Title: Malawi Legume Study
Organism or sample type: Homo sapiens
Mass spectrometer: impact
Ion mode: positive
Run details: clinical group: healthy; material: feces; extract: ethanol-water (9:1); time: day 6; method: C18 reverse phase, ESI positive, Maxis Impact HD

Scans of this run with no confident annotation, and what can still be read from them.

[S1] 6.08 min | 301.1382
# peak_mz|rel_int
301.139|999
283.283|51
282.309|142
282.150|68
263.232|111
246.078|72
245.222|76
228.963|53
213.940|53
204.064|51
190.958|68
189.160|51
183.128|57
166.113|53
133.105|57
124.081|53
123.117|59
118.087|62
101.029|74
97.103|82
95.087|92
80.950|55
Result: Small ions: 123.117 C9H15+, 118.087 C5H12NO2+. No formula scored well. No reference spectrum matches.

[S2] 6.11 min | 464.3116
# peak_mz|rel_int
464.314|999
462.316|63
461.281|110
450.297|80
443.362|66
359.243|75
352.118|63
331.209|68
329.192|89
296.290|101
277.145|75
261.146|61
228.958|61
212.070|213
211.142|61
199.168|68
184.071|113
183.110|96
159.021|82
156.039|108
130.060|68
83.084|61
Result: No formula scored well. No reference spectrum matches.

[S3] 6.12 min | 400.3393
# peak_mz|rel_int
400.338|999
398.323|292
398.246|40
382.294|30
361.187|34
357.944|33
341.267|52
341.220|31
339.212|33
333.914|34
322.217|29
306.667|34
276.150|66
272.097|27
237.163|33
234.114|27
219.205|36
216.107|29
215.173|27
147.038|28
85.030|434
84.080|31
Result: Mass differences fit C3H9N to 341.267. Small ions: 84.080 C5H10N+. No formula scored well. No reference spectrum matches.

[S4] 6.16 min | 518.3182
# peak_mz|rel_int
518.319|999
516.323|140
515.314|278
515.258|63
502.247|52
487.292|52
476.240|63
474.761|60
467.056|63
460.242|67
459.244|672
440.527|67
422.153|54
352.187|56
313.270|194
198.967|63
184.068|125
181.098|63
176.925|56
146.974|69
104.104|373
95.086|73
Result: Best ion formula, uncertain: C24H50NNaO7P+.

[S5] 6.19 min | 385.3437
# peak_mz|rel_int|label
385.342|474|C22H45N2O3+ precursor
370.402|88|
368.342|144|
367.331|999|C22H43N2O2+
366.252|95|
361.730|72|
332.176|88|
259.237|93|C14H31N2O2+
255.204|270|
254.204|114|
241.220|74|
215.177|163|C11H23N2O2+
213.153|72|
210.960|79|
207.207|81|
179.180|93|C13H23+
176.164|77|C9H22NO2+
147.115|379|
130.046|100|
125.101|77|
85.102|72|C6H13+
81.073|146|
Result: Best ion formula, uncertain: C22H45N2O3+.

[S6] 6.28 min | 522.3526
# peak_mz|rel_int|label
522.351|999|C26H53NO7P+ precursor
520.401|26|
519.342|26|
518.588|26|
504.347|71|C26H51NO6P+
482.786|30|
451.124|31|
433.233|38|
353.296|24|
341.297|100|
339.283|59|
267.263|27|
258.110|67|C8H21NO6P+
252.269|28|C17H34N+
243.215|28|
207.053|25|
189.989|39|C5H5NO5P+
185.069|33|
184.071|489|
105.110|26|
104.107|207|C5H14NO+
86.098|47|C5H12N+
Result: Best ion formula, uncertain: C26H53NO7P+.

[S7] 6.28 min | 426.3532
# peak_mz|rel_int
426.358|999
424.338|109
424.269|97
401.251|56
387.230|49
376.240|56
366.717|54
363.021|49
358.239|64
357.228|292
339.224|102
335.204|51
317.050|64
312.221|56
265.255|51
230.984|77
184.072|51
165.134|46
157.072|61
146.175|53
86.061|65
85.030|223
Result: Small ions: 86.061 C4H8NO+. No formula scored well. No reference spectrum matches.

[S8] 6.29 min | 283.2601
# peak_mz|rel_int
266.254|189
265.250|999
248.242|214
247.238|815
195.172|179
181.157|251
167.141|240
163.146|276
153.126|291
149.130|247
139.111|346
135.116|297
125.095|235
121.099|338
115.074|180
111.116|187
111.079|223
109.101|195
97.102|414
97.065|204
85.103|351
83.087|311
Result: Mass differences fit H2O to 265.250, 2 H2O to 247.238. No formula scored well. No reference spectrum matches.

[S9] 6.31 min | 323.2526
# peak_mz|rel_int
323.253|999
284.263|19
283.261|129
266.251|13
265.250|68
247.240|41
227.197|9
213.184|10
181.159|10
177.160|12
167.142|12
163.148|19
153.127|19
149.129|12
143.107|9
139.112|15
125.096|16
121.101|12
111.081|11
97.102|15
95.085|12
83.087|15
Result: Small ions: 163.148 C12H19+, 121.101 C9H13+, 111.081 C7H11O+, 97.102 C7H13+, 95.085 C7H11+. No formula scored well. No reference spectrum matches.

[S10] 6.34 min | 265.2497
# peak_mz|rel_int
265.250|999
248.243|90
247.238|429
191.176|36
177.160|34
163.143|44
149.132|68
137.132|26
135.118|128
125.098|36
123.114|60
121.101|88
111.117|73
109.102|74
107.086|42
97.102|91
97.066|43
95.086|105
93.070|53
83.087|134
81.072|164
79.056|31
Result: Mass differences fit H2O to 247.238. Small ions: 163.143 C7H19N2O2+. No formula scored well. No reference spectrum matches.

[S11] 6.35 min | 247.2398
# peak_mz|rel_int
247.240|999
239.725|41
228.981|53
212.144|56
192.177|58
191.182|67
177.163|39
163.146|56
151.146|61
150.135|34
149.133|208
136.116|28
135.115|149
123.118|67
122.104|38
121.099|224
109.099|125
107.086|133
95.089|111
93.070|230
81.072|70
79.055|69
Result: No formula scored well. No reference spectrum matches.

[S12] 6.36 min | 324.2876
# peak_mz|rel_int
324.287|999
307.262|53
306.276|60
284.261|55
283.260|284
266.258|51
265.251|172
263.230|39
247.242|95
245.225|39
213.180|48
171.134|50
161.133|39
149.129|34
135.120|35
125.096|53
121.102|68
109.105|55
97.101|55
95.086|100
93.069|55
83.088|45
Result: Mass differences fit NH3 to 307.262, H2O to 306.276. Small ions: 121.102 C9H13+, 97.101 C7H13+, 95.086 C7H11+. No formula scored well. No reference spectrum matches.

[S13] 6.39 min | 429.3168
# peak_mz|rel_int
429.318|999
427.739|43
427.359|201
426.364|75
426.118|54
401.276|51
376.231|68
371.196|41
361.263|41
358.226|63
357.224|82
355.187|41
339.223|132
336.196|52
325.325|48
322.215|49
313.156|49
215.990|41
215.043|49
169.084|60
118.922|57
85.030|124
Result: Small ions: 85.030 C4H5O2+. No formula scored well. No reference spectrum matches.

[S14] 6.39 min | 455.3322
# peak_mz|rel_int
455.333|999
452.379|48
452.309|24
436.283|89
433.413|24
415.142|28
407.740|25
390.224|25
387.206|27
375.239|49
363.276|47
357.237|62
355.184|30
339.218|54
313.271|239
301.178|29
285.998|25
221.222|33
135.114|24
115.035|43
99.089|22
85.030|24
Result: Best ion formula, uncertain: C24H48NaO6+. This scan alone may not settle the call.

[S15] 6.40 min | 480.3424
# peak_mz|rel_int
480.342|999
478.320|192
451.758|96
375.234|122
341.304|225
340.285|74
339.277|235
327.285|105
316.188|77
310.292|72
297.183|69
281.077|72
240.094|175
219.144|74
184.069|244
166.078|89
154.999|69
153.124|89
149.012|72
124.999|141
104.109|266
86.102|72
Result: Ion formula C24H51NO6P+; adduct and structure open. This scan alone may not settle the call.

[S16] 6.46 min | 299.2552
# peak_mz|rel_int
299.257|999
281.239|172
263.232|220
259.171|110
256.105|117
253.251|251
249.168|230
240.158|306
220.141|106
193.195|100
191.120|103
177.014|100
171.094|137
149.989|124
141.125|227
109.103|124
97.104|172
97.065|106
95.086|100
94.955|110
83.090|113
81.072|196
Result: Mass differences fit CH2O2 to 253.251. Small ions: 95.086 C7H11+. No formula scored well. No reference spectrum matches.

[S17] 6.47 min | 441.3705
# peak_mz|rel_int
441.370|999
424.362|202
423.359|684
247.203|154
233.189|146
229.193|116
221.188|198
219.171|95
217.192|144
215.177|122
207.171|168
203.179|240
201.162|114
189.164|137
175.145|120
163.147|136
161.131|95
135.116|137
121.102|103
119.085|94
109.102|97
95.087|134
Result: Best ion formula, uncertain: C30H49O2+. This scan alone may not settle the call.

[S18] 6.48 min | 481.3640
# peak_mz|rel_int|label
481.363|320|C30H50NaO3+ precursor
442.375|210|
441.369|999|
423.358|310|C28H48NaO+
341.302|105|
339.293|96|
233.187|104|C14H26NaO+
221.186|82|C13H26NaO+
215.179|146|C16H23+
207.172|69|C12H24NaO+
203.178|104|
191.175|86|
189.166|117|
184.071|98|
177.159|74|
163.144|85|
161.127|94|
149.131|190|
147.116|107|C11H15+
135.115|77|
133.101|80|C10H13+
119.083|66|
Result: Ion C30H50NaO3+, likely [M+Na]+ of C30H50O3; structure open. This scan alone may not settle the call.

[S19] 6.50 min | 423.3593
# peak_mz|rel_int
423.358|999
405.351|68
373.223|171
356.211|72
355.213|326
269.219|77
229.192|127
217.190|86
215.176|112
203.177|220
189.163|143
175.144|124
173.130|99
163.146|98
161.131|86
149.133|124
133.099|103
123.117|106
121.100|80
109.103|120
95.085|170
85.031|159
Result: Mass differences fit H2O to 405.351. Small ions: 149.133 C11H17+, 123.117 C9H15+, 95.085 C7H11+. No formula scored well. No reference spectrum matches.

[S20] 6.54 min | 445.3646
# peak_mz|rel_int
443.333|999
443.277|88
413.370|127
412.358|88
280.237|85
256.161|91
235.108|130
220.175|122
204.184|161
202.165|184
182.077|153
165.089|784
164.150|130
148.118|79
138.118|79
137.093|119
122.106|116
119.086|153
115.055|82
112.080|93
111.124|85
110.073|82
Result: Best ion formula, uncertain: C29H49O3+. This scan alone may not settle the call. Much of the strong signal is not assigned to this ion.

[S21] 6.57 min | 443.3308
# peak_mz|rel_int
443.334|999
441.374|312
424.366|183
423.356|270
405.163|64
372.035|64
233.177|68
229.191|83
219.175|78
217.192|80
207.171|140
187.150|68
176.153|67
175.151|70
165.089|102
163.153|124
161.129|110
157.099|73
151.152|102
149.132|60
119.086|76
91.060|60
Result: Small ions: 119.086 C9H11+. No formula scored well. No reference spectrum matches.

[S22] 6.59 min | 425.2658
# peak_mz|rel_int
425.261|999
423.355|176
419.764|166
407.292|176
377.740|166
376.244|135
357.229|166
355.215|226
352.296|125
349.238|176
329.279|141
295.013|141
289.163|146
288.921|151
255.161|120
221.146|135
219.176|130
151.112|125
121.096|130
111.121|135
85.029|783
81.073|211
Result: Small ions: 121.096 C4H13N2O2+, 85.029 C4H5O2+. No formula scored well. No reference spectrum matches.
